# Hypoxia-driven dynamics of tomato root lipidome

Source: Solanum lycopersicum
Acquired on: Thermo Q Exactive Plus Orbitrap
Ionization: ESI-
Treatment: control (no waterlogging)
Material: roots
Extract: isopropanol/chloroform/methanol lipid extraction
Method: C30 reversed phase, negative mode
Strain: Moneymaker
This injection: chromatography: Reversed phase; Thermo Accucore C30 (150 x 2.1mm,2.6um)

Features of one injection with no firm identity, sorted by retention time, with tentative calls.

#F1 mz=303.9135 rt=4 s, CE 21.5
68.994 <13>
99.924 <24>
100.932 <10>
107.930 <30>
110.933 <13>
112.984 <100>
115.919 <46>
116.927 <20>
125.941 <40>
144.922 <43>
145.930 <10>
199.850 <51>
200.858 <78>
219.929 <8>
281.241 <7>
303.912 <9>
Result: Reads as inorganic or metal-containing ion. The spectrum may be mixed.

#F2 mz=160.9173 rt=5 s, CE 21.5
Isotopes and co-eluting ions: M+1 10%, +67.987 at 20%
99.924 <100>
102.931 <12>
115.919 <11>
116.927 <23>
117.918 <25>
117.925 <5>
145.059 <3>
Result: Reads as inorganic or metal-containing ion.

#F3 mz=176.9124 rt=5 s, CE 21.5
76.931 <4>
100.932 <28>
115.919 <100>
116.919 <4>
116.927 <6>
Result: Reads as inorganic or metal-containing ion. A better scan would help confirm this.

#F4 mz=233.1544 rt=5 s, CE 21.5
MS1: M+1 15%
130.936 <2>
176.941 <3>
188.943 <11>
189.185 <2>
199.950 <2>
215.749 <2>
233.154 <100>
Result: Reads as inorganic or metal-containing ion. A better scan would help confirm this.

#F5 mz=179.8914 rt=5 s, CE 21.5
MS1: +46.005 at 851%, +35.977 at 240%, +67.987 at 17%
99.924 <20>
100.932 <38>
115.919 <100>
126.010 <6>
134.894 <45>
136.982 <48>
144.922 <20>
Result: Reads as inorganic or metal-containing ion.

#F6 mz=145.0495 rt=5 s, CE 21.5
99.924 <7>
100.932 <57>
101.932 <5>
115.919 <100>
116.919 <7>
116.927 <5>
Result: Reads as inorganic or metal-containing ion. The spectrum may be mixed.

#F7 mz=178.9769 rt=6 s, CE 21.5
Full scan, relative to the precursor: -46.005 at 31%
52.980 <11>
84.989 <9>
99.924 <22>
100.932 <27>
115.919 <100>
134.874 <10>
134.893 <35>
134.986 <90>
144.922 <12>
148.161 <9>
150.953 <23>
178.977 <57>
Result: Reads as inorganic or metal-containing ion.

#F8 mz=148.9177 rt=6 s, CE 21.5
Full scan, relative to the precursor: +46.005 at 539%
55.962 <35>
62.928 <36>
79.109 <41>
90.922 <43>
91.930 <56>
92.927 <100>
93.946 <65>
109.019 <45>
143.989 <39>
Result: Reads as inorganic or metal-containing ion.
